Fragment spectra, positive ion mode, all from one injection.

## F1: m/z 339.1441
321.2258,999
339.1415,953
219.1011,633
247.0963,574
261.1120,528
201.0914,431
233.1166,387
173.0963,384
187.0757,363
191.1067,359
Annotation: Formula: undetermined. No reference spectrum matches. Observed at 7.0 min.

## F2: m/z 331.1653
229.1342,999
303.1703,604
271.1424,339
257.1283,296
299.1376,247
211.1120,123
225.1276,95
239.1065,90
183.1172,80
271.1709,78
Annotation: Likely formula C18H22N2O4 ([M+H]+, ion C18H23N2O4+). Observed at 8.5 min.
Peak assignments: 183.1172 C14H15+ | 211.1120 C15H15O+ | 225.1276 C16H17O+ | 229.1342 C14H17N2O+ | 239.1065 C16H15O2+ | 257.1283 C15H17N2O2+ | 303.1703 C17H23N2O3+

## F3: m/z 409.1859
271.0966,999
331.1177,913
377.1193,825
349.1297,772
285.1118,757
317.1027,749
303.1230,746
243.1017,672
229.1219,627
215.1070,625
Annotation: Likely formula C21H28O8 ([M+H]+, ion C21H29O8+). Observed at 6.2 min.
Peak assignments: 215.1070 C14H15O2+ | 243.1017 C15H15O3+ | 303.1230 C17H19O5+ | 331.1177 C18H19O6+ | 349.1297 C18H21O7+

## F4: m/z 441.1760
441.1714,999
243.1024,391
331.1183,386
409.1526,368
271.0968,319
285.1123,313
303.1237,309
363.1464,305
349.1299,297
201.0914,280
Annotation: Likely formula C21H28O10 ([M+H]+, ion C21H29O10+). Observed at 6.9 min.
Peak assignments: 201.0914 C13H13O2+ | 243.1024 C15H15O3+ | 303.1237 C17H19O5+ | 331.1183 C18H19O6+ | 349.1299 C18H21O7+

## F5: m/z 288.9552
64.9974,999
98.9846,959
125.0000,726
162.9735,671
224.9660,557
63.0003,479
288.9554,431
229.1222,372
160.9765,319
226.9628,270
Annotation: Formula: undetermined. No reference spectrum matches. Observed at 7.3 min.

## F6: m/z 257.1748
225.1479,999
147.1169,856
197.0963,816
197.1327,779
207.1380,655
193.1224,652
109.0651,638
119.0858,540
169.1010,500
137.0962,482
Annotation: Likely formula C14H24O4 ([M+H]+, ion C14H25O4+). Observed at 8.5 min.
Peak assignments: 109.0651 C7H9O+ | 119.0858 C9H11+ | 137.0962 C9H13O+ | 147.1169 C11H15+ | 169.1010 C13H13+ | 193.1224 C12H17O2+ | 207.1380 C13H19O2+

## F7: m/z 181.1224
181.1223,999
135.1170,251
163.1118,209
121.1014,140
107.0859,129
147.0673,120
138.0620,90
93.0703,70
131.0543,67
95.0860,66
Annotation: [M+H]+ of C11H16O2, probably Dihydroactinidiolide, CC1(C)CCCC2(C)OC(=O)C=C12. Likely class: Benzofurans. Observed at 8.3 min.
Candidates for C11H16O2 [M+H]+, with the chance of each: Dihydroactinidiolide, CC1(C)CCCC2(C)OC(=O)C=C12 (0.80) | something else (0.20)
Peak assignments: 93.0703 C7H9+ | 95.0860 C7H11+ | 107.0859 C8H11+ | 121.1014 C9H13+ | 135.1170 C10H15+ | 163.1118 C11H15O+ | 181.1223 C11H17O2+ precursor

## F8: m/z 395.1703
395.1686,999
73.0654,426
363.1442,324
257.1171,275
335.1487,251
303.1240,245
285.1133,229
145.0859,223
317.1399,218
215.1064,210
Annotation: Losses from the precursor: CH4O to 363.1442, C6H12O6 to 215.1064. Small ions: 145.0859 C7H13O3+, 73.0654 C4H9O+. Formula: undetermined. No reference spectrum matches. Observed at 7.7 min.

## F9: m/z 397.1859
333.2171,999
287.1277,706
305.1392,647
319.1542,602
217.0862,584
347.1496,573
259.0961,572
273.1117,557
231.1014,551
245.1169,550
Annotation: Likely formula C20H28O8 ([M+H]+, ion C20H29O8+). Observed at 7.6 min.
Peak assignments: 217.0862 C13H13O3+ | 231.1014 C14H15O3+ | 287.1277 C17H19O4+ | 305.1392 C17H21O5+ | 319.1542 C18H23O5+ | 347.1496 C19H23O6+

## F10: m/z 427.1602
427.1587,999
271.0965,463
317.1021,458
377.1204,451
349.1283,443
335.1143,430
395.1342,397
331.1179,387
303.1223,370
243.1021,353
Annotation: Likely formula C20H26O10 ([M+H]+, ion C20H27O10+). Observed at 6.2 min.
Peak assignments: 243.1021 C15H15O3+ | 317.1021 C17H17O6+ | 331.1179 C18H19O6+ | 335.1143 C17H19O7+ | 349.1283 C18H21O7+ | 395.1342 C19H23O9+ | 427.1587 C20H27O10+ precursor

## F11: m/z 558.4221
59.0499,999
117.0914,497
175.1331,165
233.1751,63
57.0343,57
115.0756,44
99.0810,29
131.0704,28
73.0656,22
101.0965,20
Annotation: [M+NH4]+ of C27H56O10, probably PPG (9), CC(O)COC(C)COC(C)COC(C)COC(C)COC(C)COC(C)COC(C)COC(C)CO. Likely class: Organooxygen compounds. Observed at 8.3 min.
Candidates for C27H56O10 [M+NH4]+, with the chance of each: PPG (9), CC(O)COC(C)COC(C)COC(C)COC(C)COC(C)COC(C)COC(C)COC(C)CO (0.89) | something else (0.11)
Peak assignments: 57.0343 C3H5O+ | 59.0499 C3H7O+ | 115.0756 C6H11O2+ | 117.0914 C6H13O2+ | 175.1331 C9H19O3+ | 233.1751 C12H25O4+

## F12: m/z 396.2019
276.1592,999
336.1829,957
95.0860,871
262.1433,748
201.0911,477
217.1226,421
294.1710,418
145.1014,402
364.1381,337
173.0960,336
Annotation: Composition C20H30NO7+; not identified further. Observed at 7.9 min.
Peak assignments: 95.0860 C7H11+ | 145.1014 C11H13+ | 173.0960 C12H13O+ | 201.0911 C13H13O2+ | 217.1226 C14H17O2+ | 294.1710 C16H24NO4+

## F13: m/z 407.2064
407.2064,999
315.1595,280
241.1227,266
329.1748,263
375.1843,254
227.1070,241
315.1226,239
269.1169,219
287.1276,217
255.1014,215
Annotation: Likely formula C22H30O7 ([M+H]+, ion C22H31O7+). Observed at 8.6 min.
Peak assignments: 227.1070 C15H15O2+ | 241.1227 C16H17O2+ | 315.1595 C19H23O4+ | 329.1748 C20H25O4+ | 407.2064 C22H31O7+ precursor

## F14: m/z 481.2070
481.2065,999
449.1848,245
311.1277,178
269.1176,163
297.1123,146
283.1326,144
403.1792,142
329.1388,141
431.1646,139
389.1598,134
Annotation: Composition C24H33O10+; not identified further. This ion alone may not settle the call. Observed at 8.0 min.
Peak assignments: 269.1176 C17H17O3+ | 329.1388 C19H21O5+ | 389.1598 C21H25O7+ | 481.2065 C24H33O10+ precursor

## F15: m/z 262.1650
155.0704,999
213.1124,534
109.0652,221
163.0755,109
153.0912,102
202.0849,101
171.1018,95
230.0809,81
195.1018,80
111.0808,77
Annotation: Likely formula C12H20O5 ([M+NH4]+, ion C12H24NO5+). Observed at 6.5 min.
Peak assignments: 109.0652 C7H9O+ | 111.0808 C7H11O+ | 153.0912 C9H13O2+ | 163.0755 C10H11O2+ | 171.1018 C9H15O3+ | 195.1018 C11H15O3+ | 213.1124 C11H17O4+

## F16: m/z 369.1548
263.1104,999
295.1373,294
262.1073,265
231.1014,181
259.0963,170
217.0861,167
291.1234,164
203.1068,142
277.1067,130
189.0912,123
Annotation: Likely formula C18H24O8 ([M+H]+, ion C18H25O8+). Observed at 6.9 min.

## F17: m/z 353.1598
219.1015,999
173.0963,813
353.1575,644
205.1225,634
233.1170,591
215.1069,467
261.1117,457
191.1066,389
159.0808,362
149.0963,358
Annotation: Losses from the precursor: C6H10O5 to 191.1066, C6H12O6 to 173.0963. Small ions: 149.0963 C10H13O+. Formula: undetermined. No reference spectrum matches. Observed at 7.3 min.

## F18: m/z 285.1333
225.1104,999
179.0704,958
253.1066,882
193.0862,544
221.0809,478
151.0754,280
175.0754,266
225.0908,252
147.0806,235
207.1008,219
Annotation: Likely formula C14H20O6 ([M+H]+, ion C14H21O6+). Observed at 7.1 min.
Peak assignments: 147.0806 C10H11O+ | 151.0754 C9H11O2+ | 175.0754 C11H11O2+ | 179.0704 C10H11O3+ | 193.0862 C11H13O3+ | 221.0809 C12H13O4+

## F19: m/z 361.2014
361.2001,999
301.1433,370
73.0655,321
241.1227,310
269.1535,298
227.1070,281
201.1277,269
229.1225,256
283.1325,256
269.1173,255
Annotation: Composition C21H29O5+; not identified further. Observed at 8.4 min.
Peak assignments: 73.0655 C4H9O+ | 201.1277 C14H17O+ | 227.1070 C15H15O2+ | 229.1225 C15H17O2+ | 241.1227 C16H17O2+ | 269.1535 C18H21O2+ | 361.2001 C21H29O5+ precursor

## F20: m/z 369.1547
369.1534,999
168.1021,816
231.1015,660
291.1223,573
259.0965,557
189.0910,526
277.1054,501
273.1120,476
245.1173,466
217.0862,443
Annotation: Likely formula C18H24O8 ([M+H]+, ion C18H25O8+). Observed at 6.2 min.
Peak assignments: 189.0910 C12H13O2+ | 217.0862 C13H13O3+ | 231.1015 C14H15O3+ | 245.1173 C15H17O3+ | 259.0965 C15H15O4+ | 273.1120 C16H17O4+ | 369.1534 C18H25O8+ precursor

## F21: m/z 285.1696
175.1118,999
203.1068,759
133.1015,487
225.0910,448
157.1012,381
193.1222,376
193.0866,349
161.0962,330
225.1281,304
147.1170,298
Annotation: Likely formula C15H24O5 ([M+H]+, ion C15H25O5+). Observed at 6.7 min.
Peak assignments: 133.1015 C10H13+ | 147.1170 C11H15+ | 157.1012 C12H13+ | 175.1118 C12H15O+ | 193.1222 C12H17O2+ | 203.1068 C13H15O2+

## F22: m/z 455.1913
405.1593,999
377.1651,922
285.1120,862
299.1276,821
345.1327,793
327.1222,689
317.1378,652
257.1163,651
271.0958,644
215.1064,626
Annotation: Tentative composition C22H31O10+. Observed at 6.8 min.
Peak assignments: 215.1064 C14H15O2+

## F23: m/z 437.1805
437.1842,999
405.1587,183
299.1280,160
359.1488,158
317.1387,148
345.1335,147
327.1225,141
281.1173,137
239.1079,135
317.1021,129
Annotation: Composition C22H29O9+; not identified further. Observed at 7.1 min.
Peak assignments: 239.1079 C16H15O2+ | 299.1280 C18H19O4+ | 317.1021 C17H17O6+ | 317.1387 C18H21O5+ | 345.1335 C19H21O6+ | 359.1488 C20H23O6+ | 437.1842 C22H29O9+ precursor

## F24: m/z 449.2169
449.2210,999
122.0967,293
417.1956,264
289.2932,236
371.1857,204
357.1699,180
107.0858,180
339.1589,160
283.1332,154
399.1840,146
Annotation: Composition C24H33O8+; not identified further. Observed at 8.7 min.
Peak assignments: 107.0858 C8H11+ | 283.1332 C18H19O3+ | 357.1699 C21H25O5+ | 371.1857 C22H27O5+ | 449.2210 C24H33O8+ precursor

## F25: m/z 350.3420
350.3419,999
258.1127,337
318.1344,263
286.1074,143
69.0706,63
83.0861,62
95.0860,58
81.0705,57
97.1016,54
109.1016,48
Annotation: Tentative composition C23H44NO+. Observed at 8.1 min.

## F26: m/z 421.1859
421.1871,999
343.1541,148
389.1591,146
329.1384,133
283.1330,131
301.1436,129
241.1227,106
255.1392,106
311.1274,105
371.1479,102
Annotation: Likely formula C22H28O8 ([M+H]+, ion C22H29O8+). Observed at 8.1 min.
Peak assignments: 241.1227 C16H17O2+ | 255.1392 C17H19O2+ | 283.1330 C18H19O3+ | 301.1436 C18H21O4+ | 329.1384 C19H21O5+ | 343.1541 C20H23O5+ | 421.1871 C22H29O8+ precursor

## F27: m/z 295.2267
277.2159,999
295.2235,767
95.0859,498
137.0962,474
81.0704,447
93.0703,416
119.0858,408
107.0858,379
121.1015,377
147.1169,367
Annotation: Composition C18H31O3+; not identified further. Observed at 8.8 min.
Peak assignments: 81.0704 C6H9+ | 93.0703 C7H9+ | 95.0859 C7H11+ | 107.0858 C8H11+ | 119.0858 C9H11+ | 121.1015 C9H13+ | 137.0962 C9H13O+ | 147.1169 C11H15+

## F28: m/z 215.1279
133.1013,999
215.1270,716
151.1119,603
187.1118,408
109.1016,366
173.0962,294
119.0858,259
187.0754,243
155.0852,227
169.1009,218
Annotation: Composition C11H19O4+; not identified further. This scan alone may not settle the call. Observed at 7.9 min.
Peak assignments: 109.1016 C8H13+ | 119.0858 C9H11+ | 133.1013 C10H13+ | 151.1119 C10H15O+ | 215.1270 C11H19O4+ precursor

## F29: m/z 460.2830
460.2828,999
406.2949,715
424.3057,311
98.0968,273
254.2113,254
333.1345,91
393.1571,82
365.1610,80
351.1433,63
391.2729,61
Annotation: Small ions: 98.0968 C6H12N+. Formula: undetermined. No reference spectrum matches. Observed at 7.1 min.

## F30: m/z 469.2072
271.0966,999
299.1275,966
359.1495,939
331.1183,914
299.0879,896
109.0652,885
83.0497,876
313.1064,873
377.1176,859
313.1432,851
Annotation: Composition C23H33O10+; not identified further. This ion alone may not settle the call. Observed at 6.9 min.
Peak assignments: 83.0497 C5H7O+ | 109.0652 C7H9O+ | 359.1495 C20H23O6+

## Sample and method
Source given for the study: dissolved organic matter
Mass spectrometer: Q Exactive Plus
Preparation in this study: Solid-phase extraction (PPL) of DOM; LC-MS/MS on Q Exactive Plus, positive mode, MS2 acquisition.
Sample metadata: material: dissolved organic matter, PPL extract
Project: NIOZ data for DOM interlaboratory study
Repository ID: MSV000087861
